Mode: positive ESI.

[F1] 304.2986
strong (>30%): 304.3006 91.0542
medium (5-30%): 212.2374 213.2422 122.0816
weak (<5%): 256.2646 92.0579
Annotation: Composition C21H38N+; not identified further. A better scan would help confirm this. Observed at 3.4 min.
Peak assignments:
- 91.0542: C7H7+
- 212.2374: C14H30N+ loss of C7H8
- 304.3006: precursor

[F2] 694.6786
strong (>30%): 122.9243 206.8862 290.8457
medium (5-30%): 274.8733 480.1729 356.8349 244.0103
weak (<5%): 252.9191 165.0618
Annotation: Likely inorganic or metal-containing ion. Observed at 4.7 min.

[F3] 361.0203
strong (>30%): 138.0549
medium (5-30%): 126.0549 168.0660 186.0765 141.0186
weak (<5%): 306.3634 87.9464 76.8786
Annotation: Fragments with one fitting formula: 141.0186 C6H5O4+, 138.0549 C7H8NO2+, 126.0549 C6H8NO2+. Observed at 4.9 min.

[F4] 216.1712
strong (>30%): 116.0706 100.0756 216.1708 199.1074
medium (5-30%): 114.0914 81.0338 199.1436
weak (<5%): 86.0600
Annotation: C10H22N3O2+; most likely C10H21N3O2 as [M+H]+. No structure assigned. Observed at 5.4 min.
Structure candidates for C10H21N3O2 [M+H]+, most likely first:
- CC(=O)NCCCCNCCCNC=O (in silico) (0.14)
- N-[3-(3-acetamidopropylamino)propyl]acetamide, CC(=O)NCCCNCCCNC(C)=O (0.05)
- none of these (0.81)
Peak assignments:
- 81.0338: C5H5O+
- 86.0600: C4H8NO+
- 100.0756: C5H10NO+
- 114.0914: C6H12NO+
- 116.0706: C5H10NO2+
- 199.1436: C10H19N2O2+ loss of NH3
- 216.1708: precursor

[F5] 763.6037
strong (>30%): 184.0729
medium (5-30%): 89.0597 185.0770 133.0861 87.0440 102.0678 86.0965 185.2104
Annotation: Fragments with one fitting formula: 133.0861 C6H13O3+, 89.0597 C4H9O2+, 87.0440 C4H7O2+, 86.0965 C5H12N+. Possible markers: 89.0597 (polyethylene glycol unit). Observed at 12.6 min.

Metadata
Source: Homo sapiens
Instrument: Q Exactive
Material: sputum
Extract: methanol, then water/methanol 4:1
Method: HILIC positive DDA Q Exactive
Aspergillus reads: present
Clinical group: cystic fibrosis
Treatment: tobramycin
Project: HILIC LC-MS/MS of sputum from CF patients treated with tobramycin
